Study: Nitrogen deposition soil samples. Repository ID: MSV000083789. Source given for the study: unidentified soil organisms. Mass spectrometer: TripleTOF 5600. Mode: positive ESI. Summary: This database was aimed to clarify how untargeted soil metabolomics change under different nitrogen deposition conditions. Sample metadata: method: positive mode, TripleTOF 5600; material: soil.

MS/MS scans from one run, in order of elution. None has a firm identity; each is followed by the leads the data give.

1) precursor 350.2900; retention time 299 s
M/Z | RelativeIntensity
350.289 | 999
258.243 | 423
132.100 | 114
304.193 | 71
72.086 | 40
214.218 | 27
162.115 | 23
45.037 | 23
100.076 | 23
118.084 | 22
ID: Ranked ion formulas (unconfirmed): C18H40NO5+, score 0.21. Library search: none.

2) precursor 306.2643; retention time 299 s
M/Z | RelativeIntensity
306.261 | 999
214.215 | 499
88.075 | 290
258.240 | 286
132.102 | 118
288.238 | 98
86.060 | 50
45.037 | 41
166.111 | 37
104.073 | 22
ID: Low-mass fragments fit 88.075 C4H10NO+, 86.060 C4H8NO+. No confident formula. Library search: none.

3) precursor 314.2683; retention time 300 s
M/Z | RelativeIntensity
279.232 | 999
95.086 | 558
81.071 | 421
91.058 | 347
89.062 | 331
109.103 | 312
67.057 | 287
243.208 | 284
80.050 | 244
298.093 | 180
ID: Tentative composition C18H36NO3+. Another ion of the same compound would help confirm this.

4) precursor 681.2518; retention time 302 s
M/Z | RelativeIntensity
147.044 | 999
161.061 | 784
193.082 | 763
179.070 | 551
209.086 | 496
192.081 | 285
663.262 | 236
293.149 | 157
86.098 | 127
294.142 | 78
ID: Low-mass fragments fit 86.098 C5H12N+. Ranked ion formulas (unconfirmed): C31H41N2O15+, score 0.09. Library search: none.

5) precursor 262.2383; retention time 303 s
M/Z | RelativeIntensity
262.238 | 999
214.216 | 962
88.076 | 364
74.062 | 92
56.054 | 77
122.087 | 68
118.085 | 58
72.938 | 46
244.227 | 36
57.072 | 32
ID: Ion C14H32NO3+, likely [M+H]+ of C14H31NO3; structure open. Confidence 0.80.
Assigned peaks: 88.076 C4H10NO+; 118.085 C5H12NO2+; 214.216 C13H28NO+ (CH4O2 lost); 262.238 precursor
Chance of each structure for C14H31NO3 [M+H]+: N,N-bis(2-hydroxyethyl)decan-1-amine oxide, CCCCCCCCCC[N+]([O-])(CCO)CCO, p=0.35; not listed, p=0.65

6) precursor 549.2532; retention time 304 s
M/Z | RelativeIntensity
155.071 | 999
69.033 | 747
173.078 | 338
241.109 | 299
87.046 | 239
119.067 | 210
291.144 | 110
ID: Tentative composition C25H41O13+. Class: Carboxylic acids and derivatives. Confidence 0.80.
Assigned peaks: 69.033 C4H5O+; 155.071 C8H11O3+; 241.109 C12H17O5+; 291.144 C13H23O7+

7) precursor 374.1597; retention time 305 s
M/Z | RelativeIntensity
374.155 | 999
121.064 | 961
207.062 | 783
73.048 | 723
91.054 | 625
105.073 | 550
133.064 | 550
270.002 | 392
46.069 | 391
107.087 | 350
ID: Low-mass fragments fit 107.087 C8H11+. No confident formula. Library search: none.

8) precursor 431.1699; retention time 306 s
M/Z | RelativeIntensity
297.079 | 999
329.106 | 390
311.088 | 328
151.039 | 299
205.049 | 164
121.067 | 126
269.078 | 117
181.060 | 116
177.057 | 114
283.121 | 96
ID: Tentative composition C23H27O8+. Confidence 0.62.
Assigned peaks: 121.067 C8H9O+; 151.039 C8H7O3+; 177.057 C10H9O3+; 205.049 C11H9O4+; 283.121 C14H19O6+; 297.079 C17H13O5+; 329.106 C18H17O6+

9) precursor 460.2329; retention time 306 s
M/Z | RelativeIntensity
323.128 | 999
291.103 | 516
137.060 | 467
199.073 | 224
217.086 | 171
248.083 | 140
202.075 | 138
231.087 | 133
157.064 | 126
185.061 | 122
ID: Ion C25H34NO7+, likely [M+NH4]+ of C25H30O7; structure open. Some main peaks are unassigned, so the spectrum may be mixed.

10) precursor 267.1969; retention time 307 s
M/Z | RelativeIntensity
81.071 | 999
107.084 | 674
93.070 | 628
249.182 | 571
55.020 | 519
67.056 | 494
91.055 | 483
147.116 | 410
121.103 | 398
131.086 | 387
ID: Tentative composition C16H27O3+. A better scan would help confirm this.

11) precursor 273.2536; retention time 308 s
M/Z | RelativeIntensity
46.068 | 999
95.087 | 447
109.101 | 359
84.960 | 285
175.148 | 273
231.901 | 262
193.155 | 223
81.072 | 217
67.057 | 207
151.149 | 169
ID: Low-mass fragments fit 151.149 C11H19+. No confident formula. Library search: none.

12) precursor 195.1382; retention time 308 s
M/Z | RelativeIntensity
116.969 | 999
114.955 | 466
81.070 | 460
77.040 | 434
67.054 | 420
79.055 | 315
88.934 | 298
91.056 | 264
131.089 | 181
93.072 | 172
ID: Ion C12H19O2+, likely [M+H]+ of C12H18O2; structure open. Some main peaks are unassigned, so the spectrum may be mixed.

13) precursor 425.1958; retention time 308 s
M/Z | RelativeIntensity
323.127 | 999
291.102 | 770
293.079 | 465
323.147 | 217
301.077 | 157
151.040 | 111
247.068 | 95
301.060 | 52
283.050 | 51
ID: Tentative composition C25H29O6+. Confidence 0.58.
Assigned peaks: 151.040 C8H7O3+; 291.102 C19H15O3+; 293.079 C18H13O4+; 323.127 C20H19O4+

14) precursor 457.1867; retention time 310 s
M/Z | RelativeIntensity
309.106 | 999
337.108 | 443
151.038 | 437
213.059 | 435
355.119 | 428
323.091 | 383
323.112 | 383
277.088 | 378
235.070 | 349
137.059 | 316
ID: No confident formula. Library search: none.

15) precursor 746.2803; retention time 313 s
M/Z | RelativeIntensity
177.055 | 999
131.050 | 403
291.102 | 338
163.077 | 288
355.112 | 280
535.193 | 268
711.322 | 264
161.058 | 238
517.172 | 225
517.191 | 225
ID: Ion formula C40H44NO13+; adduct and structure open. A better scan would help confirm this. Confidence 0.98.
Assigned peaks: 131.050 C9H7O+; 163.077 C10H11O2+; 177.055 C10H9O3+; 291.102 C19H15O3+; 355.112 C27H15O+; 517.172 C26H29O11+

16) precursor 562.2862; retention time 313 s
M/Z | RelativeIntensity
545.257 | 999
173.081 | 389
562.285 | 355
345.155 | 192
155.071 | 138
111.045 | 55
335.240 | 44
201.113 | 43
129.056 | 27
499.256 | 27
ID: Tentative composition C26H44NO12+. Confidence 0.69.
Assigned peaks: 111.045 C6H7O2+; 155.071 C8H11O3+; 173.081 C8H13O4+; 201.113 C10H17O4+; 335.240 C24H31O+; 345.155 C16H25O8+; 545.257 C26H41O12+ (NH3 lost); 562.285 precursor

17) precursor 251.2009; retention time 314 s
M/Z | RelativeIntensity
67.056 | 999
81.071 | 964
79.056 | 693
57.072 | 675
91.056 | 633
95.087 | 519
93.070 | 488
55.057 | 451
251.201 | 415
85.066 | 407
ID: Ion formula C16H27O2+; adduct and structure open. Confidence 1.00.
Assigned peaks: 79.056 C6H7+; 81.071 C6H9+; 85.066 C5H9O+; 91.056 C7H7+; 93.070 C7H9+; 95.087 C7H11+; 251.201 precursor

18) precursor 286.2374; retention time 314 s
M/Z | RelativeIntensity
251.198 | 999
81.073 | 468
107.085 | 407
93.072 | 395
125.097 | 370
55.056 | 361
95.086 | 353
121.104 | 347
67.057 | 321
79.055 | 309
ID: Ion C16H32NO3+, likely [M+NH4]+ of C16H28O3; structure open.

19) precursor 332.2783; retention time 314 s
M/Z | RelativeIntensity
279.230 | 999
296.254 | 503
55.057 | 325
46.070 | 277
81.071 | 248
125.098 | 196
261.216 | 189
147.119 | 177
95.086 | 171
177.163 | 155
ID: Ion formula C18H38NO4+; adduct and structure open. A better scan would help confirm this.

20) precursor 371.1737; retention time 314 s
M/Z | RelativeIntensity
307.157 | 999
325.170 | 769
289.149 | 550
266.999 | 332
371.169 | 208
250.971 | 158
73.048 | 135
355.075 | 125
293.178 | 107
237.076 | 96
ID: Tentatively O=C(C=Cc1ccccc1)NCCCCNC(=O)C=Cc1ccccc1 (C22H24N2O2, [M+Na]+). Another ion of the same compound would help confirm this. Confidence 0.57.
Assigned peaks: 325.170 C21H22N2Na+ (CH2O2 lost)

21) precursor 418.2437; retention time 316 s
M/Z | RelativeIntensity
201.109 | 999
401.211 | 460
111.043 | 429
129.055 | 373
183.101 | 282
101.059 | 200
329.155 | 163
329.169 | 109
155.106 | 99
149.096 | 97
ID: Tentative composition C20H36NO8+. A better scan would help confirm this.

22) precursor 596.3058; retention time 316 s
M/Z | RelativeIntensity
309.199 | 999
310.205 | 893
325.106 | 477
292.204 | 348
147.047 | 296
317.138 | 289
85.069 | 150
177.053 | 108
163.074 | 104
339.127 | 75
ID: Ranked ion formulas (unconfirmed): C25H51NNaO11S+, score 0.15. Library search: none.

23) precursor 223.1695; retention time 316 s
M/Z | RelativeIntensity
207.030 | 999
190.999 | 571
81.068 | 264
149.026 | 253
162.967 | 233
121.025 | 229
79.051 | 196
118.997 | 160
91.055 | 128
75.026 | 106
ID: Tentative composition C14H23O2+. A better scan would help confirm this. Some main peaks are unassigned, so the spectrum may be mixed.

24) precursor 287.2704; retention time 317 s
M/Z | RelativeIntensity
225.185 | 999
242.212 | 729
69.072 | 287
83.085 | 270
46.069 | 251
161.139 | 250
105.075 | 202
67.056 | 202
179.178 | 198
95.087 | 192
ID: Tentative composition C16H35N2O2+. Another ion of the same compound would help confirm this. Some main peaks are unassigned, so the spectrum may be mixed.

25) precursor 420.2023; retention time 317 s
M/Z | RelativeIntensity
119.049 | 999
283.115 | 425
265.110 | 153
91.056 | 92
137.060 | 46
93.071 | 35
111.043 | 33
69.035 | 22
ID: Ion C22H30NO7+, likely [M+NH4]+ of C22H26O7; structure open. Confidence 0.90.
Assigned peaks: 91.056 C7H7+; 119.049 C8H7O+; 137.060 C8H9O2+; 265.110 C14H17O5+

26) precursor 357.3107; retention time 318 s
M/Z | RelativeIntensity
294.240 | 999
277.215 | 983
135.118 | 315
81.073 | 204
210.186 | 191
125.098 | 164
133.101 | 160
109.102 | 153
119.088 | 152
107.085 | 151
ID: Tentative composition C20H41N2O3+. This spectrum alone may not be enough to confirm it.

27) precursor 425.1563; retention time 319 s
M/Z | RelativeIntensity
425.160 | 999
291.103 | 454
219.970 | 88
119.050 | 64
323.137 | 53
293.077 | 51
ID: Tentative composition C22H26NaO7+. Confidence 0.52.
Assigned peaks: 119.050 C8H7O+; 291.103 C19H15O3+; 293.077 C16H14NaO4+; 425.160 precursor

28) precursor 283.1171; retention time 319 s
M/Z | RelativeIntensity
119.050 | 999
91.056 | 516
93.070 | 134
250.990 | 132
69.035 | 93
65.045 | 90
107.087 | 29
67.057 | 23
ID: Tentative composition C14H19O6+. This spectrum alone may not be enough to confirm it. Confidence 0.52.
Assigned peaks: 69.035 C4H5O+; 91.056 C7H7+; 93.070 C7H9+; 119.050 C8H7O+

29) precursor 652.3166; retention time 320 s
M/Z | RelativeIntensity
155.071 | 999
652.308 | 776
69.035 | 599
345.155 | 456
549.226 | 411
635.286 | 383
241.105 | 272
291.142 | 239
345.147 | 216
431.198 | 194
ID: Low-mass fragments fit 69.035 C4H5O+. No confident formula. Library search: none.

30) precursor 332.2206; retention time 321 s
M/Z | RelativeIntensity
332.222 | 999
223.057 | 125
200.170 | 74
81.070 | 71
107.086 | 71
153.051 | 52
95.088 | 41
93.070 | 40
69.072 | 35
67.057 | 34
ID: Ion formula C18H31NNaO3+; adduct and structure open. Another ion of the same compound would help confirm this.

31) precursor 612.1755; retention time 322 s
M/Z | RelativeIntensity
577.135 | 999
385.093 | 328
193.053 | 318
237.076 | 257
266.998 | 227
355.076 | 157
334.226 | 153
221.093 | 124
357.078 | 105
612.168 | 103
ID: Tentative composition C30H30NO13+. Confidence 0.89.
Assigned peaks: 237.076 C12H13O5+; 266.998 C7H7O11+; 357.078 C22H13O5+; 385.093 C20H17O8+; 577.135 C30H25O12+ (H2O + NH3 lost); 612.168 precursor

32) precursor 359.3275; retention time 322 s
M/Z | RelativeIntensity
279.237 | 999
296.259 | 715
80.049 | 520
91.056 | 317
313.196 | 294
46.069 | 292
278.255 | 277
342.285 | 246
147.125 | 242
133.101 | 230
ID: Tentative composition C20H43N2O3+. This spectrum alone may not be enough to confirm it.

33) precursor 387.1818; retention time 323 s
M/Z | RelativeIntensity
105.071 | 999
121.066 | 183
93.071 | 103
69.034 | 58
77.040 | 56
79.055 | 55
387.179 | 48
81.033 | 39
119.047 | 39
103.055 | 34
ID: Ion C22H27O6+, likely [M+H]+ of C22H26O6; structure open. Confidence 0.71.
Assigned peaks: 69.034 C4H5O+; 77.040 C6H5+; 79.055 C6H7+; 93.071 C7H9+; 105.071 C8H9+; 121.066 C8H9O+; 387.179 precursor
Chance of each structure for C22H26O6 [M+H]+: Cc1ccc(C2OC3COC(c4ccc(C)cc4)OC3C(C(O)CO)O2)cc1, p=0.34; Cc1ccccc1C1(C)OC2COC(c3ccccc3)OC2C(C(O)CO)O1, p=0.11; Cc1ccc(C2OCC(C(O)C(O)C3COC(c4ccc(C)cc4)O3)O2)cc1, p=0.06; CC1(c2ccccc2)OC2COC(C)(c3ccccc3)OC2C(C(O)CO)O1, p=0.05; Cc1ccc(C2OCC(C3OC(c4ccc(C)cc4)OC3C(O)CO)O2)cc1, p=0.04; not listed, p=0.40

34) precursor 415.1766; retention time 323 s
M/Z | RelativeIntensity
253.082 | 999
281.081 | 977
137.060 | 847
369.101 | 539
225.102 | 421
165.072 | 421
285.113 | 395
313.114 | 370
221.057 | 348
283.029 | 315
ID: Tentative composition C23H27O7+. A better scan would help confirm this. Some main peaks are unassigned, so the spectrum may be mixed.
